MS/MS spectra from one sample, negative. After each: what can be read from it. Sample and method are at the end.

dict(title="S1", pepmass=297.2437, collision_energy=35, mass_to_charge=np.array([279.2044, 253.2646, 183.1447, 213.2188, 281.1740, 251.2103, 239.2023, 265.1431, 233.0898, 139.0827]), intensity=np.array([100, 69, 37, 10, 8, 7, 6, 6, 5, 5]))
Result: Best ion formula, uncertain: C18H33O3-. Much of the strong signal is not assigned to this ion. tR 91.5 min.

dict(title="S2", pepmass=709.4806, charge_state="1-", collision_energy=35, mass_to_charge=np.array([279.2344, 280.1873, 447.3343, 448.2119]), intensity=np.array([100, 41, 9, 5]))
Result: Best ion formula, uncertain: C40H70O8P-. tR 91.5 min.

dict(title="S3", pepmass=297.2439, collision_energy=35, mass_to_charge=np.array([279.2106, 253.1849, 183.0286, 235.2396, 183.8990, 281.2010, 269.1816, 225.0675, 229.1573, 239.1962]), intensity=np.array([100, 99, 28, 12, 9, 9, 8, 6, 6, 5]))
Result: Best ion formula, uncertain: C18H33O3-. A better scan would help confirm this. Much of the strong signal is not assigned to this ion. tR 91.6 min.

dict(title="S4", pepmass=709.4805, charge_state="1-", collision_energy=35, mass_to_charge=np.array([279.2247, 280.3318, 447.2680, 448.2999, 429.1672, 692.2797]), intensity=np.array([100, 36, 18, 4, 2, 2]), ann=["", "", "C26H40O4P-", "", "", ""])
Result: Probably PA 37:4, C40H71O8P, as [M-H]-. Confidence 0.74. tR 91.6 min.

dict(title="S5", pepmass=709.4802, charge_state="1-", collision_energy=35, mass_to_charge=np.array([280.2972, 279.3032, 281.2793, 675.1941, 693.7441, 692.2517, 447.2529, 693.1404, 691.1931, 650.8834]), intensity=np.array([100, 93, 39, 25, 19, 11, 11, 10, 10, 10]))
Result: Best ion formula, uncertain: C40H70O8P-. A better scan would help confirm this. Much of the strong signal is not assigned to this ion. tR 91.7 min.

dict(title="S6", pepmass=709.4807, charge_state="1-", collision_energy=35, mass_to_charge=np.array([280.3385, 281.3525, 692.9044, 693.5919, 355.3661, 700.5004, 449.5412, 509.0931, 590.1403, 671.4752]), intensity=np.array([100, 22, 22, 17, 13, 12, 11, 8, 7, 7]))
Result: Best ion formula, uncertain: C40H70O8P-. A better scan would help confirm this. Much of the strong signal is not assigned to this ion. tR 91.8 min.

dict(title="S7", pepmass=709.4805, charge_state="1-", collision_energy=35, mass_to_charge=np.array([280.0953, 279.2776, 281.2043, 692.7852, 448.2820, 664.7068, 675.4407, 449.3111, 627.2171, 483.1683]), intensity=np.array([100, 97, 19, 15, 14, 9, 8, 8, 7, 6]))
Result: Best ion formula, uncertain: C40H70O8P-. A better scan would help confirm this. tR 91.8 min.

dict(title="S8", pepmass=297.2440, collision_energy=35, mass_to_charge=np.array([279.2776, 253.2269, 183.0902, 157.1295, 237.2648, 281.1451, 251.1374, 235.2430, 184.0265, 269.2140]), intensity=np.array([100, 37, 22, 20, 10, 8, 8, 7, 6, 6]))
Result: Best ion formula, uncertain: C18H33O3-. A better scan would help confirm this. Much of the strong signal is not assigned to this ion. tR 92.0 min.

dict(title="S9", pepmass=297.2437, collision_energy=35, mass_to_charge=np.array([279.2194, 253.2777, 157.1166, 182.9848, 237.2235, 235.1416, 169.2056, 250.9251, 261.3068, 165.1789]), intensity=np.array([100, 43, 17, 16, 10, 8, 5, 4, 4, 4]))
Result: Best ion formula, uncertain: C18H33O3-. A better scan would help confirm this. Much of the strong signal is not assigned to this ion. tR 92.1 min.

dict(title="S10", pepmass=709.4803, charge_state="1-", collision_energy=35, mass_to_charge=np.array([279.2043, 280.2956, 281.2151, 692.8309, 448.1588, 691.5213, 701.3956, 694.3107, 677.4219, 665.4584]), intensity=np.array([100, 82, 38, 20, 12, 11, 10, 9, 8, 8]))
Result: Best ion formula, uncertain: C40H70O8P-. A better scan would help confirm this. Much of the strong signal is not assigned to this ion. tR 92.2 min.

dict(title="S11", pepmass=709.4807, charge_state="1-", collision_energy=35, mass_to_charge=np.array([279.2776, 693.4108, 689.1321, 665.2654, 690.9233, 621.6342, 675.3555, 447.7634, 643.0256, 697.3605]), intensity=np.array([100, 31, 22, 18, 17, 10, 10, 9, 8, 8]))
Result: Best ion formula, uncertain: C40H70O8P-. A better scan would help confirm this. Much of the strong signal is not assigned to this ion. tR 92.2 min.

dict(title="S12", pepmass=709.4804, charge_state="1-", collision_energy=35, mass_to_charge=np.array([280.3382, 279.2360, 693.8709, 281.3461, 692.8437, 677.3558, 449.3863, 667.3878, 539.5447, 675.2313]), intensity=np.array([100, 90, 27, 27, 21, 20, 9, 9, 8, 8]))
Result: Best ion formula, uncertain: C40H70O8P-. Much of the strong signal is not assigned to this ion. tR 92.3 min.

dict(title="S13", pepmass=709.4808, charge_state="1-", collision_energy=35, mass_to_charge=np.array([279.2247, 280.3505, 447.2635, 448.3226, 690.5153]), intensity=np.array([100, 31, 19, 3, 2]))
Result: [M-H]- of C40H71O8P; a weak lead is CCCCCC=CCC=CCCCCCCCC(=O)OCC(COP(=O)(O)OC)OC(=O)CCCCCCCC=CCC=CCCCCC or something close to it. A better scan would help confirm this. Confidence 0.68. tR 92.4 min.
Chance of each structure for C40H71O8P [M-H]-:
0.06 CCCCC=CCC=CCCCCCCCC(=O)OCC(COP(=O)(O)OCC)OC(=O)CCCCCCCC=CCC=CCCCCC
0.04 CCCCCC=CCC=CCCCCCCCC(=O)OCC(COP(=O)(O)OC)OC(=O)CCCCCCCC=CCC=CCCCCC
0.90 not listed

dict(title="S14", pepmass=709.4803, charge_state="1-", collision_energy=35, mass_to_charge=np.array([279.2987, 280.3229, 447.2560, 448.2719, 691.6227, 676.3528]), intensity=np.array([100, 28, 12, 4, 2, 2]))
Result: Best ion formula, uncertain: C40H70O8P-. A better scan would help confirm this. Much of the strong signal is not assigned to this ion. tR 92.5 min.

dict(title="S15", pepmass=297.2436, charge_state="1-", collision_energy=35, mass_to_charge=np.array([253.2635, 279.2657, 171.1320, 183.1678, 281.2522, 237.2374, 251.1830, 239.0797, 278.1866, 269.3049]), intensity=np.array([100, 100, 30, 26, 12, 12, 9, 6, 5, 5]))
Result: Best ion formula, uncertain: C18H33O3-. Much of the strong signal is not assigned to this ion. tR 92.5 min.

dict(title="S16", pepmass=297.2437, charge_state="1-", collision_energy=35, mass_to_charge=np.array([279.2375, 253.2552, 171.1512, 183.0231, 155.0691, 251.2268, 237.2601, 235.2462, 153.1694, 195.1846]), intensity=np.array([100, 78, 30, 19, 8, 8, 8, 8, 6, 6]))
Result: Ion C18H33O3-, likely [M-H]- of C18H34O3; structure open. tR 92.6 min.

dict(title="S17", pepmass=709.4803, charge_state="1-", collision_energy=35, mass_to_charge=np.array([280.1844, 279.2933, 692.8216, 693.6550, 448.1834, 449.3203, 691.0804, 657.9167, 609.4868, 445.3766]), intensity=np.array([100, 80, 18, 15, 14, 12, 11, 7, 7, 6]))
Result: Candidate ion formulas, none certain: C42H65N2O7- 0.24. tR 92.7 min.

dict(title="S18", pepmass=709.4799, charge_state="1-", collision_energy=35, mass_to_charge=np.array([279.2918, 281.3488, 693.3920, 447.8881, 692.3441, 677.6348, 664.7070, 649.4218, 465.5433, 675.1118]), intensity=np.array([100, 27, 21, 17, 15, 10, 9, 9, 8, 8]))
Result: Best ion formula, uncertain: C40H70O8P-. A better scan would help confirm this. Much of the strong signal is not assigned to this ion. tR 92.7 min.

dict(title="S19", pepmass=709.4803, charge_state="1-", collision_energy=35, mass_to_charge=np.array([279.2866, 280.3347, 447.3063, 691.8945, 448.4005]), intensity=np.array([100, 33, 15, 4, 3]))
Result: Best ion formula, uncertain: C40H70O8P-. A better scan would help confirm this. Much of the strong signal is not assigned to this ion. tR 92.8 min.

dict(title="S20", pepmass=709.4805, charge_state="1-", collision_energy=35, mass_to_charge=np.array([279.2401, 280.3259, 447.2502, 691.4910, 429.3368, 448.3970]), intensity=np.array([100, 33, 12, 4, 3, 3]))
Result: Best ion formula, uncertain: C40H70O8P-. A better scan would help confirm this. Much of the strong signal is not assigned to this ion. tR 92.9 min.

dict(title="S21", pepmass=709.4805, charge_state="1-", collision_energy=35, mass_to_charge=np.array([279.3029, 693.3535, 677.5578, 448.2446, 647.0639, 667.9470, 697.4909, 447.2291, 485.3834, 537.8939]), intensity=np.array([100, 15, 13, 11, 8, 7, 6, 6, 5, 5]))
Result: Best ion formula, uncertain: C40H70O8P-. A better scan would help confirm this. Much of the strong signal is not assigned to this ion. tR 93.0 min.

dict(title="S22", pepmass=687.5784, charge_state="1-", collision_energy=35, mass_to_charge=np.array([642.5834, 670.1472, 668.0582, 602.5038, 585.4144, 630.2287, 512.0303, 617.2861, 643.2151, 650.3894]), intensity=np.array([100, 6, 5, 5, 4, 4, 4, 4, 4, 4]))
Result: Candidate ion formulas, none certain: C40H79O8- 0.16. tR 93.0 min.

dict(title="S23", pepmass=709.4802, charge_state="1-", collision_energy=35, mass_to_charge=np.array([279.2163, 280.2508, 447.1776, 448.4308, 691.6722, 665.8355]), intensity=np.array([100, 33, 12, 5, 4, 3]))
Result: Best ion formula, uncertain: C40H70O8P-. A better scan would help confirm this. tR 93.3 min.

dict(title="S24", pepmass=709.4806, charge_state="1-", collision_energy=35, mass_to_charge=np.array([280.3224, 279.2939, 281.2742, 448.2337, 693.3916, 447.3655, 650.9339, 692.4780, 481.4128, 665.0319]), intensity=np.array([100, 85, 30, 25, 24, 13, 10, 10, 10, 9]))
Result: Best ion formula, uncertain: C40H70O8P-. A better scan would help confirm this. Much of the strong signal is not assigned to this ion. tR 93.4 min.

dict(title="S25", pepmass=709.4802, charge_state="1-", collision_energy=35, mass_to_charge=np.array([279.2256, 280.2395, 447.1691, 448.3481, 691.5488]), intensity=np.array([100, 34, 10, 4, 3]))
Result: [M-H]- of C40H71O8P; a weak lead is CCCCCC=CCC=CCCCCCCCC(=O)OCC(COP(=O)(O)OC)OC(=O)CCCCCCCC=CCC=CCCCCC or something close to it. Confidence 0.63. tR 93.4 min.

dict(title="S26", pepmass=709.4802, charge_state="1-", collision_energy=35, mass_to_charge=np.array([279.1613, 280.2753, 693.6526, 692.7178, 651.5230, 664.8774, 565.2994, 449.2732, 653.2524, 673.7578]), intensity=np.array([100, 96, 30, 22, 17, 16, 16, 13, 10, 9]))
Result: Best ion formula, uncertain: C40H70O8P-. A better scan would help confirm this. tR 93.4 min.

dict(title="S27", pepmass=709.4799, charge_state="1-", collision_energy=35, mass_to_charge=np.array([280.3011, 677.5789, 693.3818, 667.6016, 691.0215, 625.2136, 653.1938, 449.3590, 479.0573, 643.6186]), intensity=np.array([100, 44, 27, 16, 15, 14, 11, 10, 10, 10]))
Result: Best ion formula, uncertain: C40H70O8P-. A better scan would help confirm this. Much of the strong signal is not assigned to this ion. tR 93.6 min.

dict(title="S28", pepmass=709.4805, charge_state="1-", collision_energy=35, mass_to_charge=np.array([279.2693, 280.2023, 447.3062, 691.8577, 690.6469, 429.4179, 448.3494]), intensity=np.array([100, 24, 11, 4, 3, 3, 3]), ann=["C19H35O-", "", "", "", "", "", ""])
Result: Likely CCCCCC=CCC=CCCCCCCCC(=O)OCC(COP(=O)(O)OC)OC(=O)CCCCCCCC=CCC=CCCCCC or a close isomer (C40H71O8P, [M-H]-). Likely class: Glycerophospholipids. A better scan would help confirm this. Confidence 0.83. tR 93.7 min.

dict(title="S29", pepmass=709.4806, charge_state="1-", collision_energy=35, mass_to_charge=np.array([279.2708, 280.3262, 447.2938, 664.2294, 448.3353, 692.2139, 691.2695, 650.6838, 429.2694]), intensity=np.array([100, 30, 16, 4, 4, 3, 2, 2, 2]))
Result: Best ion formula, uncertain: C40H70O8P-. A better scan would help confirm this. tR 93.8 min.

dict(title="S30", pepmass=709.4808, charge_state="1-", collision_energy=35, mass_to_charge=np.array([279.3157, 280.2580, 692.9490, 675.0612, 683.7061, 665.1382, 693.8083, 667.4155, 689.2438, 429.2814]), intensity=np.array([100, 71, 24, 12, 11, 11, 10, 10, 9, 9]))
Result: Best ion formula, uncertain: C40H70O8P-. A better scan would help confirm this. Much of the strong signal is not assigned to this ion. tR 94.1 min.

dict(title="S31", pepmass=709.4805, charge_state="1-", collision_energy=35, mass_to_charge=np.array([279.2320, 280.3317, 447.3122, 448.3820, 691.5000]), intensity=np.array([100, 24, 13, 4, 2]), ann=["C18H31O2-", "", "C27H43O5-", "", ""])
Result: Likely CCCCCC=CCC=CCCCCCCCC(=O)OCC(COP(=O)(O)OC)OC(=O)CCCCCCCC=CCC=CCCCCC or a close isomer (C40H71O8P, [M-H]-). Confidence 0.75. tR 94.2 min.
Chance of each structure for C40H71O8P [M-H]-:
0.11 CCCCC=CCC=CCCCCCCCC(=O)OCC(COP(=O)(O)OCC)OC(=O)CCCCCCCC=CCC=CCCCCC
0.06 CCCCCC=CCC=CCCCCCCCC(=O)OCC(COP(=O)(O)OC)OC(=O)CCCCCCCC=CCC=CCCCCC
0.03 CCCC=CCC=CCCCCCCCC(=O)OCC(COP(=O)(O)OCCC)OC(=O)CCCCCCCC=CCC=CCCCCC
0.80 not listed

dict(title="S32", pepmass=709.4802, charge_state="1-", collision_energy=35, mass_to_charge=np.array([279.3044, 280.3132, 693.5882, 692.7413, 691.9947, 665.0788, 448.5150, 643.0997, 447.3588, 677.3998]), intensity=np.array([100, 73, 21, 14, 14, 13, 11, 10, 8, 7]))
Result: Best ion formula, uncertain: C40H70O8P-. A better scan would help confirm this. tR 94.3 min.

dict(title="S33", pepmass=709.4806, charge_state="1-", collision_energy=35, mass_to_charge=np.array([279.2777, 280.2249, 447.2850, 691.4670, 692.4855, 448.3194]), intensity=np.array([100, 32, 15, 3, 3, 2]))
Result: Best ion formula, uncertain: C40H70O8P-. A better scan would help confirm this. Much of the strong signal is not assigned to this ion. tR 94.3 min.

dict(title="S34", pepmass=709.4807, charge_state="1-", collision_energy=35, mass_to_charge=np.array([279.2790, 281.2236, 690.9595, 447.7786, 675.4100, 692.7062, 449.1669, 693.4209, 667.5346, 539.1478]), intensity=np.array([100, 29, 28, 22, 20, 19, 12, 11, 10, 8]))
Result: Best ion formula, uncertain: C40H70O8P-. A better scan would help confirm this. Much of the strong signal is not assigned to this ion. tR 94.3 min.

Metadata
Mass spectrometer: LTQ-FT (Thermo Fisher Scientific)
Sample metadata: blank or medium control
Dataset: LC-MS analysis of parsley
